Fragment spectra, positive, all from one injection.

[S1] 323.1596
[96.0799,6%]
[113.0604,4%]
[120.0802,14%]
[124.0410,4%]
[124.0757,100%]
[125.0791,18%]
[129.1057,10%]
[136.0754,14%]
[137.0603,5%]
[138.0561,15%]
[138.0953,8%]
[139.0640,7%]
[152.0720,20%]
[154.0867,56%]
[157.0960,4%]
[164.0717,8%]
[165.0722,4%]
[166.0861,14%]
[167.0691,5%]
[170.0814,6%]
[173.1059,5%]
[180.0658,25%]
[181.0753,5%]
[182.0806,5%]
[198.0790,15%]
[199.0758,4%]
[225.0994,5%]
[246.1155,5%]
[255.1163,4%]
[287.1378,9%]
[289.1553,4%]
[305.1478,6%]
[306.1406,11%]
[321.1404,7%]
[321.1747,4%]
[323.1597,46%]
Likely formula C16H22N2O5 ([M+H]+, ion C16H23N2O5+). Elutes at 153 s.
Possible structures for C16H22N2O5 [M+H]+ (probability): COc1ccc(NC(=O)C(=O)NCC2(O)CCCC2)c(OC)c1, p=0.13 | COc1ccc(OC)c(NC(=O)C(=O)NCC2(O)CCCC2)c1, p=0.10 | COc1ccc(NC(=O)C(=O)NCC(C)(O)C2CC2)c(OC)c1, p=0.09 | COc1ccc(OC)c(NC(=O)C(=O)NCC(C)(O)C2CC2)c1, p=0.08 | COc1ccc(NC(=O)C(=O)NCC(C)(O)C2CC2)cc1OC, p=0.04 | something else, p=0.56
Annotated peaks: 96.0799 C6H10N+ | 120.0802 C8H10N+ | 124.0757 C7H10NO+ | 136.0754 C8H10NO+ | 137.0603 C8H9O2+ | 154.0867 C8H12NO2+ | 157.0960 C7H13N2O2+ | 166.0861 C9H12NO2+ | 167.0691 C9H11O3+ | 170.0814 C8H12NO3+ | 173.1059 C11H13N2+ | 180.0658 C9H10NO3+ | 182.0806 C9H12NO3+ | 199.0758 C13H11O2+ | 287.1378 C16H19N2O3+ loss of 2 H2O | 305.1478 C16H21N2O4+ loss of H2O | 323.1597 C16H23N2O5+ (precursor)

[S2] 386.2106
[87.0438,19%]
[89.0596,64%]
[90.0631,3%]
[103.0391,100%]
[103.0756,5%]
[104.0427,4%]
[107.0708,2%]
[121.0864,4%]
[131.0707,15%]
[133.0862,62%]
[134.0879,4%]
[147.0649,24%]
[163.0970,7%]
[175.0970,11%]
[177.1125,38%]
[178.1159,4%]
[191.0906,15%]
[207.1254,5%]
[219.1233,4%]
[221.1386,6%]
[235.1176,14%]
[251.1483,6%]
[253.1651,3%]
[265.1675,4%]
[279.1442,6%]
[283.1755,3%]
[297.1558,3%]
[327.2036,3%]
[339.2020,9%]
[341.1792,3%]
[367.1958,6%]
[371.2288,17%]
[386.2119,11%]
Probably not a sample metabolite as such: magnesium adduct ion, MgC13H34N2O9+. Elutes at 151 s.

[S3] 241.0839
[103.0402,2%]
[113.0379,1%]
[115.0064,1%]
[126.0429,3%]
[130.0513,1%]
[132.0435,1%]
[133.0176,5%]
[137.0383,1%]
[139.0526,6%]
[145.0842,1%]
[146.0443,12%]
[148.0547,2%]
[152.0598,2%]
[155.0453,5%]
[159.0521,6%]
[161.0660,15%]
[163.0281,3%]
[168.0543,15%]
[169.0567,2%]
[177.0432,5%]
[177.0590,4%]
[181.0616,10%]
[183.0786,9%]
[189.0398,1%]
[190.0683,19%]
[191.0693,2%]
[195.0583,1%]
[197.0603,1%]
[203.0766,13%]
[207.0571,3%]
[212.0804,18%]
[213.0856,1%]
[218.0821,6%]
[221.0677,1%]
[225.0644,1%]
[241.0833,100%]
Neutral losses: C2H4O2 to 181.0616. Fragments with one fitting formula: 113.0379 C9H5+. No formula scored well. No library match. Elutes at 158 s.

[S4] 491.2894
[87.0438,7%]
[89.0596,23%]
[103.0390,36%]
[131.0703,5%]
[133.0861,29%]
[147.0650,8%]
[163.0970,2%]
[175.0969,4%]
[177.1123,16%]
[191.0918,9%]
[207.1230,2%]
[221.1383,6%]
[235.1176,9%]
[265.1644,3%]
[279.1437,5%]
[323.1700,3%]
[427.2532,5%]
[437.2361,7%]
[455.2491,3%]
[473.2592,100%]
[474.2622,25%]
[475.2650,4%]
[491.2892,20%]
Best ion formula, uncertain: C28H44O5P+. This spectrum alone may not be enough to confirm it. Elutes at 162 s.

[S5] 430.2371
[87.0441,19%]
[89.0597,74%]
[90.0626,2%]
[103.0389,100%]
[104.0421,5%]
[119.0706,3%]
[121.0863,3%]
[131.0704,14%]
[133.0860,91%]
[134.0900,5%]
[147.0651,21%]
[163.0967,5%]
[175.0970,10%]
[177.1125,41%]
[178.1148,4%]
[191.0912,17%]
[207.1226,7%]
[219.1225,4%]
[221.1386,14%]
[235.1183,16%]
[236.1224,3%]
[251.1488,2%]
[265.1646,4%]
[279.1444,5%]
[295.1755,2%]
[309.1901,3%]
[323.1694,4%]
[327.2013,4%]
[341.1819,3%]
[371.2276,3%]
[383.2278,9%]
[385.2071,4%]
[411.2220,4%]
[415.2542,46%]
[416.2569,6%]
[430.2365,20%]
Fragments with one fitting formula: 131.0704 C6H11O3+, 103.0389 C4H7O3+, 89.0597 C4H9O2+, 87.0441 C4H7O2+. Commonly read as 89.0597 (polyethylene glycol unit), though other structures fit. No formula scored well. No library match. Elutes at 156 s.

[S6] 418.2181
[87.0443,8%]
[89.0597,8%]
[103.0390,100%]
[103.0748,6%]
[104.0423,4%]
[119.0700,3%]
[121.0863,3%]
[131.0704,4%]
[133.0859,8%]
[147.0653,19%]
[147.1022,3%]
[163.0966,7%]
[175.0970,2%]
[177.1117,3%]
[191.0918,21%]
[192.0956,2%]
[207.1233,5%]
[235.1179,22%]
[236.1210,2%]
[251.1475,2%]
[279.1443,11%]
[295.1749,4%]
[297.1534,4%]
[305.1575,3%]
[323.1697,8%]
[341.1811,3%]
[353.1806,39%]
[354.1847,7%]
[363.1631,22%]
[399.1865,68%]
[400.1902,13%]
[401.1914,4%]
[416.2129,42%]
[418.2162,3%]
Fragments with one fitting formula: 103.0390 C4H7O3+, 89.0597 C4H9O2+, 87.0443 C4H7O2+. No formula scored well. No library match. Elutes at 152 s.

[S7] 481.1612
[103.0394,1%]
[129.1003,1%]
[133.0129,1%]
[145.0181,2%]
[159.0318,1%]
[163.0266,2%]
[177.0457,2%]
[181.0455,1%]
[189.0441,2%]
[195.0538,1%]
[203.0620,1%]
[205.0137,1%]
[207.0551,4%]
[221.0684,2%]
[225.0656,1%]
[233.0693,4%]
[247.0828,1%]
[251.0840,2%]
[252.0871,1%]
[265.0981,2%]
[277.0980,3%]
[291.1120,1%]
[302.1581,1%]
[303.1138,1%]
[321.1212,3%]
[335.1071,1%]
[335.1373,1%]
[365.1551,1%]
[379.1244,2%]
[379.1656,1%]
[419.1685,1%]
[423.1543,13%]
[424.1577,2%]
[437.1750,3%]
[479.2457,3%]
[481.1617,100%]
Reads as metal adduct ion. Elutes at 158 s.

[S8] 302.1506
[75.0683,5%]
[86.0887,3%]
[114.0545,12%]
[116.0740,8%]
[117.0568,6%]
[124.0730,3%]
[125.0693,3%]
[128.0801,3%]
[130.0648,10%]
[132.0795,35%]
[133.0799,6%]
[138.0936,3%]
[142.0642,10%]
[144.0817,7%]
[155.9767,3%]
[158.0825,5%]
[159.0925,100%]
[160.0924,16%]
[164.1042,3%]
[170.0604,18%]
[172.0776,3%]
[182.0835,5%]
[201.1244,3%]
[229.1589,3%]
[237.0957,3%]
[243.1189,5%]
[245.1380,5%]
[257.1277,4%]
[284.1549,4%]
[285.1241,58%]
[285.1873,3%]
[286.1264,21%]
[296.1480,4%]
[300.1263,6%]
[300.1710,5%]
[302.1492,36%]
Ion formula C16H20N3O3+; adduct and structure open. This scan alone may not settle the call. Elutes at 153 s.

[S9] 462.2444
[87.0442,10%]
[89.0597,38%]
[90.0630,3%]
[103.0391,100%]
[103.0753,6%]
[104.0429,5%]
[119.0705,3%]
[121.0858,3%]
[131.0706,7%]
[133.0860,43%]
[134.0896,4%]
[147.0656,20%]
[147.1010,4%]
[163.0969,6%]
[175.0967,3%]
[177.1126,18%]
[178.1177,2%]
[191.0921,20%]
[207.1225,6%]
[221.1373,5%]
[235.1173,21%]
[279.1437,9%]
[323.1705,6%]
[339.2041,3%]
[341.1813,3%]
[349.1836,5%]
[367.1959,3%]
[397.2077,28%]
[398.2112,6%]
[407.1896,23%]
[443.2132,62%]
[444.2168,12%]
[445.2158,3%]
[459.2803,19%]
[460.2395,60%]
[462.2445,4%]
Fragments with one fitting formula: 131.0706 C6H11O3+, 103.0391 C4H7O3+, 89.0597 C4H9O2+, 87.0442 C4H7O2+. Commonly read as 89.0597 (polyethylene glycol unit), though other structures fit. No formula scored well. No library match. Elutes at 160 s.

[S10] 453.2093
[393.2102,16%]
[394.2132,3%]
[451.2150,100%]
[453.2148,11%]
Ion formula C18H38KO10+; adduct and structure open. Another ion of the same compound would help confirm this. Some main peaks are unassigned, so the spectrum may be mixed. Elutes at 155 s.

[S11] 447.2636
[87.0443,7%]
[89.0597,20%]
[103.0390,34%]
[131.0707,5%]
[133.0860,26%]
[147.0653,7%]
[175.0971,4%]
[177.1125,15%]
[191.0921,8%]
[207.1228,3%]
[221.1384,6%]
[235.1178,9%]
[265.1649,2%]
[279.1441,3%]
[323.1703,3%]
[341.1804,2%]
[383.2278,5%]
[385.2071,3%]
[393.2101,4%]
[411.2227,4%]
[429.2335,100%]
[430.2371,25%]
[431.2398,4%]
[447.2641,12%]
Fragments with one fitting formula: 103.0390 C4H7O3+, 89.0597 C4H9O2+, 87.0443 C4H7O2+. Commonly read as 89.0597 (polyethylene glycol unit), though other structures fit. No formula scored well. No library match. Elutes at 156 s.

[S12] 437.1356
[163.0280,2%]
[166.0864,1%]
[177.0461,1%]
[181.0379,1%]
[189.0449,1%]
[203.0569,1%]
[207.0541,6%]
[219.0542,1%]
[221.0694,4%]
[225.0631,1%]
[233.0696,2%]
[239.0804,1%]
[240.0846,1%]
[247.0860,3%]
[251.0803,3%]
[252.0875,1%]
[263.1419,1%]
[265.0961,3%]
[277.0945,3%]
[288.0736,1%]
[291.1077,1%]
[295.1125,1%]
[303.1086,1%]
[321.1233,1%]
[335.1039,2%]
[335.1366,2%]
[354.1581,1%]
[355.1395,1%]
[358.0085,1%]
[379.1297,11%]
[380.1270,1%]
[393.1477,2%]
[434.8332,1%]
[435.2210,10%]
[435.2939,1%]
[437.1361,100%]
Reads as metal adduct ion. Elutes at 152 s.

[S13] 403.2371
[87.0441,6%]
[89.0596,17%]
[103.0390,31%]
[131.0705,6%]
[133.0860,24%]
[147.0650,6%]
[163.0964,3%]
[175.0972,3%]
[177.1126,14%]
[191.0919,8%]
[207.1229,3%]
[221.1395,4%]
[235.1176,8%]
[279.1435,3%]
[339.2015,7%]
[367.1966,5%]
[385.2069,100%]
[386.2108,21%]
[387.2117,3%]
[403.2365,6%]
Probably not a sample metabolite as such: magnesium adduct ion, MgC14H36N4O6Na+. Elutes at 150 s.

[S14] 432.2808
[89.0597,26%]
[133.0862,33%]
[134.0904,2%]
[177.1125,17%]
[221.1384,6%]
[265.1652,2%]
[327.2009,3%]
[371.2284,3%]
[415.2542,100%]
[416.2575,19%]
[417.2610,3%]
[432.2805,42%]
[M+NH4]+ of C18H38O10, probably Nonaethylene glycol, OCCOCCOCCOCCOCCOCCOCCOCCOCCO. Elutes at 155 s.
Possible structures for C18H38O10 [M+NH4]+ (probability): Nonaethylene glycol, OCCOCCOCCOCCOCCOCCOCCOCCOCCO, p=0.87 | something else, p=0.13
Annotated peaks: 89.0597 C4H9O2+ from *CCOCCO | 177.1125 C8H17O4+ from *CCOCCOCCOCCO | 221.1384 C10H21O5+ from *CCOCCOCCOCCOCCO | 415.2542 C18H39O10+ loss of NH3 | 432.2805 C18H42NO10+ (precursor)

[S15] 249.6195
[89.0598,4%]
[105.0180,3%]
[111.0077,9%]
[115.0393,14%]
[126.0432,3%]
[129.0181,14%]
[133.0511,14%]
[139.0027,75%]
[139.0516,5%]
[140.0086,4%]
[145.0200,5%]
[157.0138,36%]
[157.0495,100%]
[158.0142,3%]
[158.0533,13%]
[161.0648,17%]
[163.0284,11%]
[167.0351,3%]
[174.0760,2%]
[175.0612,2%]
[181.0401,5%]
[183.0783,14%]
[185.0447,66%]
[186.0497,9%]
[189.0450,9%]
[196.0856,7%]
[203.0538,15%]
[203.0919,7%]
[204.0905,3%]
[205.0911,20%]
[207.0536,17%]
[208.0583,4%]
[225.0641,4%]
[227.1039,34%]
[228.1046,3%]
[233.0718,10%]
No formula scored well. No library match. Elutes at 161 s.

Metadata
Species: Homo sapiens
MS platform: maXis
Preparation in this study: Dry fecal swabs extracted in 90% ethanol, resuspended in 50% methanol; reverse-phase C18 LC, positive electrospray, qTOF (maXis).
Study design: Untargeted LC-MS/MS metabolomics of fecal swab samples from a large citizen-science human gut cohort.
Clinical group: unhealthy (not otherwise specified)
Material: feces
Extract: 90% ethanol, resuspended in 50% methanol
Data set: AmericanGut3K dataset
